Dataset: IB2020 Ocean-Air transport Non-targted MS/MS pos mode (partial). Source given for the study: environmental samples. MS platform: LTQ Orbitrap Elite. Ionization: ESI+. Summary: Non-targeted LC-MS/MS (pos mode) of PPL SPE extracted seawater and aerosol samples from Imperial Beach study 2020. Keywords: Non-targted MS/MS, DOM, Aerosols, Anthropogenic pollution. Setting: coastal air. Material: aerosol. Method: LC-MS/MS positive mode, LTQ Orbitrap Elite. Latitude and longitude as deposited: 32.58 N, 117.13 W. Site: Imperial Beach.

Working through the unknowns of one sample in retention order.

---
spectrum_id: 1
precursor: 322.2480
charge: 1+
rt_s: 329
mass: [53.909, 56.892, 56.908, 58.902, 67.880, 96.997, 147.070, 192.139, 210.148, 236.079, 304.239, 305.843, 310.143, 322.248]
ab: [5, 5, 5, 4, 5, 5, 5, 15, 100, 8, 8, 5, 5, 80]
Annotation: Best ion formula, uncertain: C18H32N3O2+. A better scan would help confirm this. Confidence 0.81.
Assigned peaks: 322.248 precursor; 210.148 C12H20NO2+

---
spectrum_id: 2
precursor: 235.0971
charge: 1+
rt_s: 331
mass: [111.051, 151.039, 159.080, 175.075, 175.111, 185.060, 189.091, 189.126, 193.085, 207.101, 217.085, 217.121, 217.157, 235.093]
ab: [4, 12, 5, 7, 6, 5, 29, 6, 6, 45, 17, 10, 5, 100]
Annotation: Neutral losses: H2O to 217.085, CO to 207.101, C2H4O2 to 175.075. Formula: undetermined. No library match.

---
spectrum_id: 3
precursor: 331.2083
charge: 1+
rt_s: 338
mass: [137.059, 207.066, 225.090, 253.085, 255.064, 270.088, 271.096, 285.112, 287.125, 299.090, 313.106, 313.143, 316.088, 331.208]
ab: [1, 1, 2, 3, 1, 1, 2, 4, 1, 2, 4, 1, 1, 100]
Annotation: Formula: undetermined. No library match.

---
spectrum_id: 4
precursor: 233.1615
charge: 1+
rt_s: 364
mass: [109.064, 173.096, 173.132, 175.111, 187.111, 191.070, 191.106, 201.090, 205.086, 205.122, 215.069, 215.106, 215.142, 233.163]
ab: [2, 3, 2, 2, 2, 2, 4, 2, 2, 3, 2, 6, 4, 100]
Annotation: The ion is C12H22N2NaO+. Another ion of the same compound would help confirm this.

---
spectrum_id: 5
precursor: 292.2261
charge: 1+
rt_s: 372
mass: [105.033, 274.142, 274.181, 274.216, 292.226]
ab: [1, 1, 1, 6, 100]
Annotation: Ion C18H30NO2+, likely [M+H]+ of C18H29NO2; structure open. Confidence 0.77.
Candidates, with the chance of each: CC12CCC3C(CCC4NC(=O)CCC43C)C1CCC2O as [M+H]+ 0.14; CC12CCC3C(CCC4C(=O)NCCC43C)C1CCC2O as [M+H]+ 0.08; CC12CCC3C(CCC45CC34CCC5=O)C1CCC2O as [M+NH4]+ 0.06; something else 0.72
Assigned peaks: 292.226 precursor; 274.216 C18H28NO+; 105.033 C7H5O+

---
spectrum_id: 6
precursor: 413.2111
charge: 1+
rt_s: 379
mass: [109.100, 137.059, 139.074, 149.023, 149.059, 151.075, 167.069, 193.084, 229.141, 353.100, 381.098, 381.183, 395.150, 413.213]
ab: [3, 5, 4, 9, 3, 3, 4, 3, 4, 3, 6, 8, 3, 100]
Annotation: Small ions: 109.100 C8H13+. Formula: undetermined. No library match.

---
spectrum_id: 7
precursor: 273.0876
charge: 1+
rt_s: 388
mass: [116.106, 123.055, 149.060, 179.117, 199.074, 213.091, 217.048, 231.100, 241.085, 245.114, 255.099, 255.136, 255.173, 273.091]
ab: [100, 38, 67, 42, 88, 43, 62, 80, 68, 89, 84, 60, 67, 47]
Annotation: Small ions: 123.055 C6H7N2O+. Formula: undetermined. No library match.

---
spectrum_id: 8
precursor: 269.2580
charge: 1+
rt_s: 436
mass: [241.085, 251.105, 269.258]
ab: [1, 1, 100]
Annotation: Best ion formula, uncertain: C16H33N2O+. Another ion of the same compound would help confirm this.

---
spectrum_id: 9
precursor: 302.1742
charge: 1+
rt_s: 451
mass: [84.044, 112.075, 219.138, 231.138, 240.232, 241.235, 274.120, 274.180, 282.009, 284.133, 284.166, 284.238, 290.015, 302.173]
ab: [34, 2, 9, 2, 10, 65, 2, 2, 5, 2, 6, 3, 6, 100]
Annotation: Best ion formula, uncertain: C18H24NO3+. Another ion of the same compound would help confirm this.

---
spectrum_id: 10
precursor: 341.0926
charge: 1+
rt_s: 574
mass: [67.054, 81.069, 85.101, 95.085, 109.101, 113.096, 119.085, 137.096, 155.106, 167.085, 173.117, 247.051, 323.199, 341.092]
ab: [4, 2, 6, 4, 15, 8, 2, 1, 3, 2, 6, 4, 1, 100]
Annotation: Ranked ion formulas (unconfirmed): C19H18O4P+ (score 0.86, explains 96%); C20H18ClO3+ (score 0.10, explains 96%). Top candidate: [M+H]+ of C19H17O4P. Assuming C19H18O4P+: fragment formulas: 247.051 C13H12O3P+, 167.085 C13H11+, 137.096 C9H13O+, 119.085 C9H11+, 95.085 C7H11+, 81.069 C6H9+, 67.054 C5H7+. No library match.

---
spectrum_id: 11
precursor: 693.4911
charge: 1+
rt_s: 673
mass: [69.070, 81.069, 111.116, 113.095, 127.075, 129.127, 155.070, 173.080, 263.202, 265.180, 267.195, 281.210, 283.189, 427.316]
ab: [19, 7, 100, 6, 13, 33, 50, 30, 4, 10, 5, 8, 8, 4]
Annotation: Ranked ion formulas (unconfirmed): C40H69O9+ (score 0.83, explains 82%). Top candidate: [M+H]+ of C40H68O9. Assuming C40H69O9+: peaks explained: 283.189 C16H27O4+, 281.210 C17H29O3+, 267.195 C16H27O3+, 265.180 C16H25O3+, 173.080 C8H13O4+, 155.070 C8H11O3+, 129.127 C8H17O+, 127.075 C7H11O2+, 113.095 C7H13O+, 111.116 C8H15+, 81.069 C6H9+, 69.070 C5H9+. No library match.

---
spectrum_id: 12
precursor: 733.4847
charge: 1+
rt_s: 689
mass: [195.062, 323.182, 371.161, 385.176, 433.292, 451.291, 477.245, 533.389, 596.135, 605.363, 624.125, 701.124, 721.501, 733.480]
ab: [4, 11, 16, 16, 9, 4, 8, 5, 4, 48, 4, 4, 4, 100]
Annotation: Ranked ion formulas (unconfirmed): C40H70NaO10+ (score 0.09, explains 55%). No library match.

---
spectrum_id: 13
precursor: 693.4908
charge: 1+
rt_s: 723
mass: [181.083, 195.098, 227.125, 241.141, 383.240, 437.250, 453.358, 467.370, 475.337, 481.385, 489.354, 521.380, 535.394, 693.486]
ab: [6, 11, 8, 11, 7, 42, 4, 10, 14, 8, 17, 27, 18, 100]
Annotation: Best ion formula, uncertain: C38H70NaO9+. Confidence 0.51.
Assigned peaks: 693.486 precursor; 535.394 C30H56NaO6+; 521.380 C29H54NaO6+; 489.354 C28H50NaO5+; 481.385 C27H54NaO5+; 475.337 C27H48NaO5+; 437.250 C22H38NaO7+; 383.240 C19H36NaO6+; 241.141 C11H22NaO4+; 227.125 C10H20NaO4+; 195.098 C9H16NaO3+; 181.083 C8H14NaO3+

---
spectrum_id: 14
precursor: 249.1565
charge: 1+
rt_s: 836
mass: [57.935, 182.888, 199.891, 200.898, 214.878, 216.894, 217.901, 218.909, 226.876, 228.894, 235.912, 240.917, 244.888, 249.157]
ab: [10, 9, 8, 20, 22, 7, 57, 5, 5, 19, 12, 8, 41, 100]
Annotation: The ion is C12H22N2NaO2+. Another ion of the same compound would help confirm this. Some main peaks are unassigned, so the spectrum may be mixed.

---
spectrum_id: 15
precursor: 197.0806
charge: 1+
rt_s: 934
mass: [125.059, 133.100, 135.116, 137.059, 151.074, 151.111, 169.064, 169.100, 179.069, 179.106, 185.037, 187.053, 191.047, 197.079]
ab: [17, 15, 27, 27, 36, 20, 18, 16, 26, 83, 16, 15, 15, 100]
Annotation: The ion is C10H13O4+.
